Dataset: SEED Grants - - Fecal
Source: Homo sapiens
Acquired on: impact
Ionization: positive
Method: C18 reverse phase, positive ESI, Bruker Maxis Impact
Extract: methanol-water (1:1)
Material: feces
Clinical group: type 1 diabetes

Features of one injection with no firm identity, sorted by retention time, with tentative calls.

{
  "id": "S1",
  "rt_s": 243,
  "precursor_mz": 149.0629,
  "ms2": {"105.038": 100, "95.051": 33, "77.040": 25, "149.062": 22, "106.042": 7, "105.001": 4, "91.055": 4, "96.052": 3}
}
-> Ranked ion formulas (unconfirmed): C6H13O2S+ (score 0.66, explains 78%). Under C6H13O2S+: assigned ions: 105.038 C4H9OS+, 105.001 C3H5O2S+, 95.051 C6H7O+. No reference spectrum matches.

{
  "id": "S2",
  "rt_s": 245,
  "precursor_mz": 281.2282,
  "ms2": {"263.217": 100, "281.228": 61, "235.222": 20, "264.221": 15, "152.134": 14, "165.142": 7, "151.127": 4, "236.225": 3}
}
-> Neutral losses: H2O to 263.217, CH2O2 to 235.222. No formula scored well. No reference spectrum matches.

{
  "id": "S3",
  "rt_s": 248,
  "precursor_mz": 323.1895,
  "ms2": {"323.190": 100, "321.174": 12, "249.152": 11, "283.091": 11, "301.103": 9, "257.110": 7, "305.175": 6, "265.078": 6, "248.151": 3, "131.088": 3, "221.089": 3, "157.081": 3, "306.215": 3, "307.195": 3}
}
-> Best ion formula, uncertain: C18H27O5+. This scan alone may not settle the call.

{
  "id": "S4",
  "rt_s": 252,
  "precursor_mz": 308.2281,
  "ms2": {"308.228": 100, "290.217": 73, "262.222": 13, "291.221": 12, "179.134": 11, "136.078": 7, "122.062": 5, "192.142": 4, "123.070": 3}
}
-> Neutral losses: H2O to 290.217, CH2O2 to 262.222. No formula scored well. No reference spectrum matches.

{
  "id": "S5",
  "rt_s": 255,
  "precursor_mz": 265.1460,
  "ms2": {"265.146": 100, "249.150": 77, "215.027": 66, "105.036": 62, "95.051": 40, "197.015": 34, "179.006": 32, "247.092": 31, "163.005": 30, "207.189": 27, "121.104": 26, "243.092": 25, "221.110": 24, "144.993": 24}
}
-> Best ion formula, uncertain: C15H21O4+. This scan alone may not settle the call. Some main peaks are unassigned, so the spectrum may be mixed.

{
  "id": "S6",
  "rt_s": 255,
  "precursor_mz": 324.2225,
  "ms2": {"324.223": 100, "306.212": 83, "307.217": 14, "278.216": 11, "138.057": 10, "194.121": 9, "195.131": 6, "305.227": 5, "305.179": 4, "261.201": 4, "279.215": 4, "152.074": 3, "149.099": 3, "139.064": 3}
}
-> Neutral losses: H2O to 306.212, CH2O2 to 278.216. No formula scored well. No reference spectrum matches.

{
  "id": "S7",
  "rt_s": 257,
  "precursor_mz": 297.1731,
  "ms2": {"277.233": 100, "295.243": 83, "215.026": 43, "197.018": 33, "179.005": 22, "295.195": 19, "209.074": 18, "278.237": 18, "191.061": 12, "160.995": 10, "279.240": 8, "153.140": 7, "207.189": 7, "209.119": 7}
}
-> Fragments with one fitting formula: 153.140 C9H17N2+. No formula scored well. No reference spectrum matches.

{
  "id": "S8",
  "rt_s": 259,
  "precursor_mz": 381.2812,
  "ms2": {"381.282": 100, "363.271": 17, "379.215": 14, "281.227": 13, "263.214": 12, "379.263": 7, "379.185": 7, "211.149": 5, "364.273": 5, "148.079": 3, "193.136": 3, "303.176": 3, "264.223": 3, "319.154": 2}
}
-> Neutral losses: H2O to 363.271. No formula scored well. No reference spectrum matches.

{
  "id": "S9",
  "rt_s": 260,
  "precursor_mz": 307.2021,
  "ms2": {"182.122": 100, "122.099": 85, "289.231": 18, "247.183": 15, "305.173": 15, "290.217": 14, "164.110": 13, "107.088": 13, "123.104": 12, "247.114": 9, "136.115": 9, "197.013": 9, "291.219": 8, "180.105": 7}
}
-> Best ion formula, uncertain: C17H27N2O3+. Some main peaks are unassigned, so the spectrum may be mixed.

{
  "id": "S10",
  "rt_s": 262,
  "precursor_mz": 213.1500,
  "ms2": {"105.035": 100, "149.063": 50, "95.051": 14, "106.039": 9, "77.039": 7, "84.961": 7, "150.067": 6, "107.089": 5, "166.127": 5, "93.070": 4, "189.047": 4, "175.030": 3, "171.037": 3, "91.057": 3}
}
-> Best ion formula, uncertain: C12H21O3+. This scan alone may not settle the call.
Assigned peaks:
  77.039: C6H5+ (loss of C6H16O3)
  95.051: C6H7O+ (loss of C6H14O2)
  105.035: C7H5O+ (loss of C5H16O2)

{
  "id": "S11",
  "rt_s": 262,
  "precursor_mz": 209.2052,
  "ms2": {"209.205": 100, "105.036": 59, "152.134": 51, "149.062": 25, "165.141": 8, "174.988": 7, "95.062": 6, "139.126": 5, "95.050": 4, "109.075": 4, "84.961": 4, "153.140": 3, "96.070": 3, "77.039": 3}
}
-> Fragments with one fitting formula: 165.141 C10H17N2+. No formula scored well. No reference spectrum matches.

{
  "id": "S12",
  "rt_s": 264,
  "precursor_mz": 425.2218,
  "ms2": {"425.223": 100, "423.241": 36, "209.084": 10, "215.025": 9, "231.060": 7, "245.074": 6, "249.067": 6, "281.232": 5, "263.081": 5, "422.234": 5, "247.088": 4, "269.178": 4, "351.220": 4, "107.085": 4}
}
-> Neutral losses: C2H2O3 to 351.220. No formula scored well. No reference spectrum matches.

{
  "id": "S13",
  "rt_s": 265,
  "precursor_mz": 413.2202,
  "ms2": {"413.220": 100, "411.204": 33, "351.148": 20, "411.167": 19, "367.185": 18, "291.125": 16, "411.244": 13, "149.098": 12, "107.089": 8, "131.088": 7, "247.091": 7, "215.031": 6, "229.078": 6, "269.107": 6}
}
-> Best ion formula, uncertain: C19H34NaO8+. Another ion of the same compound would help confirm this.

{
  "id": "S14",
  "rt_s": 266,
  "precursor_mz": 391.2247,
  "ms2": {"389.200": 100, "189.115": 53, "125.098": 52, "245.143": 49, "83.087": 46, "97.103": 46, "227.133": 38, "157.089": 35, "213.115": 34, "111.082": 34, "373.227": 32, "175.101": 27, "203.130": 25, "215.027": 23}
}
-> Fragments with one fitting formula: 125.098 C8H13O+, 97.103 C7H13+, 83.087 C6H11+. No formula scored well. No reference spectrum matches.

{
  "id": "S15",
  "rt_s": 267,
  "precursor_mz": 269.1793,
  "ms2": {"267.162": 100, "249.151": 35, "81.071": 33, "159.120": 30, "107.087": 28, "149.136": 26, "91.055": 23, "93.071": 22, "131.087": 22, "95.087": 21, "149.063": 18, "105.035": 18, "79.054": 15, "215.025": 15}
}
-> Fragments with one fitting formula: 107.087 C8H11+, 95.087 C7H11+, 93.071 C7H9+, 81.071 C6H9+. No formula scored well. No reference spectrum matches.

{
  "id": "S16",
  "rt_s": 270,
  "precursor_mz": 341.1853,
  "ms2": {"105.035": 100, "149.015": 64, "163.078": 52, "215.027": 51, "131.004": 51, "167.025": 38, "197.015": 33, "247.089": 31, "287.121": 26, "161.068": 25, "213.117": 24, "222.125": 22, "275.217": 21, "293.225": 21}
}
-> No formula scored well. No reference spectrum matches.

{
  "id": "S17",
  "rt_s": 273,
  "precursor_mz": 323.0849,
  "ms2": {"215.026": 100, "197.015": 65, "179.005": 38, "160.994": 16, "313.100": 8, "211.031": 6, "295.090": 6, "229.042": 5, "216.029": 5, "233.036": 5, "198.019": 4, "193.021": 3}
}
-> Ranked ion formulas (unconfirmed): C12H16N2NaO7+ (score 0.12, explains 88%). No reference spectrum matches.

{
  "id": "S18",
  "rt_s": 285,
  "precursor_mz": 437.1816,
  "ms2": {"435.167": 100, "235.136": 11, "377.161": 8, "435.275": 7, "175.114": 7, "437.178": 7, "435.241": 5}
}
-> Best ion formula, uncertain: C20H30NaO9+. This scan alone may not settle the call.

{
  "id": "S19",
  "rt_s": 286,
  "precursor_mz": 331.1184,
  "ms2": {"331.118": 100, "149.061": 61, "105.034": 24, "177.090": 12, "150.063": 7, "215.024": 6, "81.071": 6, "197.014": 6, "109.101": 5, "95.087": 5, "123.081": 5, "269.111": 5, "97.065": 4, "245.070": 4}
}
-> Best ion formula, uncertain: C18H19O6+. This scan alone may not settle the call.
Assigned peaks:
  81.071: C6H9+
  95.087: C7H11+
  97.065: C6H9O+
  105.034: C7H5O+
  109.101: C8H13+
  123.081: C8H11O+
  149.061: C9H9O2+ (loss of C9H10O4)
  177.090: C11H13O2+ (loss of C7H6O4)
  331.118: C18H19O6+ (precursor)

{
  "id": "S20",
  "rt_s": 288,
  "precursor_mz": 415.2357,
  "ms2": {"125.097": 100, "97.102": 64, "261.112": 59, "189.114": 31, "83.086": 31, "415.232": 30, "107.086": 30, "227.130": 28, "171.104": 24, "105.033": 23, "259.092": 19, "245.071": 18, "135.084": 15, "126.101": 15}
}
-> Best ion formula, uncertain: C21H35O8+.
Assigned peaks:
  83.086: C6H11+
  97.102: C7H13+
  105.033: C7H5O+
  107.086: C8H11+
  125.097: C8H13O+
  171.104: C9H15O3+
  189.114: C9H17O4+
  227.130: C12H19O4+ (loss of C9H16O4)
  415.232: C21H35O8+ (precursor)

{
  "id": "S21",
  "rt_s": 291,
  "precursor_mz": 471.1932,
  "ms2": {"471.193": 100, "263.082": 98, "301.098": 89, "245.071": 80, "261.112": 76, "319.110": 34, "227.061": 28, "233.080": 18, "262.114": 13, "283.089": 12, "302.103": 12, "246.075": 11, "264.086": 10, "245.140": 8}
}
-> Ranked ion formulas (unconfirmed): C28H27N2O5+ (score 0.18, explains 91%). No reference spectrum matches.

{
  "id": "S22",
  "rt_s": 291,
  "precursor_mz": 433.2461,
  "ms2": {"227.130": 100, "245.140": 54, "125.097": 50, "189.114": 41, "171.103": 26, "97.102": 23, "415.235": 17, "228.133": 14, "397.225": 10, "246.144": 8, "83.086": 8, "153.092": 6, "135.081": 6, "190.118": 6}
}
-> Likely magnesium adduct ion: MgC18H39N3O5S+.

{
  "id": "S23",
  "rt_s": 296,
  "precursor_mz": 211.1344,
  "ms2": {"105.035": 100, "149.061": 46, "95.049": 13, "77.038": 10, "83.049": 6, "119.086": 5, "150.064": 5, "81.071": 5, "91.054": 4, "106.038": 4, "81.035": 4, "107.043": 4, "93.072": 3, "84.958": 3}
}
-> Likely formula C12H18O3 ([M+H]+, ion C12H19O3+).
Assigned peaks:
  77.038: C6H5+ (loss of C6H14O3)
  81.071: C6H9+ (loss of C6H10O3)
  83.049: C5H7O+ (loss of C7H12O2)
  91.054: C7H7+ (loss of C5H12O3)
  95.049: C6H7O+ (loss of C6H12O2)
  105.035: C7H5O+ (loss of C5H14O2)
  119.086: C9H11+ (loss of C3H8O3)
  149.061: C9H9O2+ (loss of C3H10O)

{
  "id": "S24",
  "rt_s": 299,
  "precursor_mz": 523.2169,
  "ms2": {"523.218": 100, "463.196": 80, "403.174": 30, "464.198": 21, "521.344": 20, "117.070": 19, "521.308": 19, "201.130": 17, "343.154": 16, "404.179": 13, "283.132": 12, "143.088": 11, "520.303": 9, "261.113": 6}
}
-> Likely formula C24H36O11 ([M+Na]+, ion C24H36NaO11+).
Assigned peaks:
  117.070: C9H9+
  143.088: C11H11+
  201.130: C14H17O+
  343.154: C18H24NaO5+ (loss of C6H12O6)
  463.196: C22H32NaO9+ (loss of C2H4O2)
  523.218: C24H36NaO11+ (precursor)

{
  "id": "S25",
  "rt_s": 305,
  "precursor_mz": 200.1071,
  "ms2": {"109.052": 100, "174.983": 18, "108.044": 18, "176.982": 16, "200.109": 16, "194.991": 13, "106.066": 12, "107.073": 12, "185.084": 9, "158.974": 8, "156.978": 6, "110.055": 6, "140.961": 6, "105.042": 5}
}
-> Likely formula C13H13NO ([M+H]+, ion C13H14NO+). Class: Benzene and substituted derivatives. This scan alone may not settle the call.
Assigned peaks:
  106.066: C7H8N+ (loss of C6H6O)
  108.044: C6H6NO+ (loss of C7H8)
  200.109: C13H14NO+ (precursor)

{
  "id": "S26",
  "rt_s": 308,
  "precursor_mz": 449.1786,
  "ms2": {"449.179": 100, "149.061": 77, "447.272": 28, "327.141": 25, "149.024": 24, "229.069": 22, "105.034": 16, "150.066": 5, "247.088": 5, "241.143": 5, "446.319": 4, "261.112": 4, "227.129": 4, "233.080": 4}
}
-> Best ion formula, uncertain: C21H30NaO9+.
Assigned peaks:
  105.034: C7H5O+
  149.024: C8H5O3+
  149.061: C9H9O2+
  227.129: C12H19O4+
  449.179: C21H30NaO9+ (precursor)

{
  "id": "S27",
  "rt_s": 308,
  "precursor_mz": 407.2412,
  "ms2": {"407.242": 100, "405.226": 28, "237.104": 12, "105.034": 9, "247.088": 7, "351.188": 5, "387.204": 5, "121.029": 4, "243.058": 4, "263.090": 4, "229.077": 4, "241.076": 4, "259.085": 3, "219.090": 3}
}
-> No formula scored well. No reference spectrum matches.

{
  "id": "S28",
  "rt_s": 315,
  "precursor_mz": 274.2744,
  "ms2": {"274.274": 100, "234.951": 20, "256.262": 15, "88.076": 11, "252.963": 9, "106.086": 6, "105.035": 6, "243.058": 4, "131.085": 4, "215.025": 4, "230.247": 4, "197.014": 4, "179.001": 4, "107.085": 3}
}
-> Best ion formula, uncertain: C16H36NO2+.

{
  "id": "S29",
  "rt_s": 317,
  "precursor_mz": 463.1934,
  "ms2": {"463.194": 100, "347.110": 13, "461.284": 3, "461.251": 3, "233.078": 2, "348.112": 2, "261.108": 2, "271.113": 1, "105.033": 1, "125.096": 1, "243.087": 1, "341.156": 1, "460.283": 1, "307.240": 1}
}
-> Likely formula C22H32O9 ([M+Na]+, ion C22H32NaO9+).
Assigned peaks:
  125.096: C8H13O+
  233.078: C11H14NaO4+
  261.108: C13H18NaO4+
  271.113: C11H20NaO6+ (loss of C11H12O3)
  341.156: C15H26NaO7+ (loss of C7H6O2)
  347.110: C16H20NaO7+ (loss of C6H12O2)
  463.194: C22H32NaO9+ (precursor)
